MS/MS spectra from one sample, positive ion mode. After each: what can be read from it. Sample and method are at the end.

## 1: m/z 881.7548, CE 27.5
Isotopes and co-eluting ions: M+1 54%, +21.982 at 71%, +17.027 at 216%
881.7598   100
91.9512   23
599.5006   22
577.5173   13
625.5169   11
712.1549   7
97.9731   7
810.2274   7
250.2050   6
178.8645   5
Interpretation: Tentative composition C55H102NaO6+. The call may need more than this one scan. Observed at 1639 s.

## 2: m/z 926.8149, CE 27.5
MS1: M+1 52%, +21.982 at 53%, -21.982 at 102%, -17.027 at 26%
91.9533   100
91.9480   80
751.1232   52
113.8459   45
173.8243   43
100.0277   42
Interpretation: Tentative composition C59H108NO6+. Some main peaks are unassigned, so the spectrum may be mixed. Observed at 1639 s.

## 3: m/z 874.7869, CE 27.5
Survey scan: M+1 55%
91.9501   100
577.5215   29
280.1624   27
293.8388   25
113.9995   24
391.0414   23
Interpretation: Tentative composition C55H104NO6+. Some main peaks are unassigned, so the spectrum may be mixed. Observed at 1725 s.

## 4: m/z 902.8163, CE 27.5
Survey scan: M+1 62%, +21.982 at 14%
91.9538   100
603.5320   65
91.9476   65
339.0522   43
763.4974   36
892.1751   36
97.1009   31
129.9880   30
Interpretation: The ion is C57H108NO6+. Some main peaks are unassigned, so the spectrum may be mixed. Observed at 2009 s.

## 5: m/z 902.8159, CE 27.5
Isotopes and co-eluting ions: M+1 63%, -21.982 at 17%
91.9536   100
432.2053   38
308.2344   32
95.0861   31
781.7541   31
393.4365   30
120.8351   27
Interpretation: Tentative composition C57H108NO6+. Observed at 2031 s.

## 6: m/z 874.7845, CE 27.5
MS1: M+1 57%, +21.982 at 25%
91.9511   100
601.5170   56 <C39H69O4+>
577.5175   52 <C37H69O4+>
95.0860   43 <C7H11+>
575.5044   39 <C37H67O4+>
97.1013   24 <C7H13+>
130.8489   24
109.1019   24 <C8H13+>
633.3994   24
201.0583   23
Interpretation: The ion is C55H104NO6+. Likely class: Glycerolipids. Observed at 2053 s.

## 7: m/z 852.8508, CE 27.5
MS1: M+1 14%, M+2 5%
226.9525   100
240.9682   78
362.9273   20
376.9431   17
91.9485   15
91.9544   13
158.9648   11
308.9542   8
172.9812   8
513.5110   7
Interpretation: Likely salt cluster ion: C13H14O24Na13+. Observed at 2205 s.

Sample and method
Organism or sample type: Mus musculus
Mass spectrometer: Thermo Q Exactive Orbitrap
Study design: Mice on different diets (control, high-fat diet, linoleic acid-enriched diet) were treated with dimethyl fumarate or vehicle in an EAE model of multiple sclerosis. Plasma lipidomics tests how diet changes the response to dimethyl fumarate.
Material: blood plasma
Treatment: vehicle
Medium: control diet
Run details: chromatography: Reversed phase; Thermo Acclaim C30 (150 x 2.1mm,3um); diet: ctrl
Project: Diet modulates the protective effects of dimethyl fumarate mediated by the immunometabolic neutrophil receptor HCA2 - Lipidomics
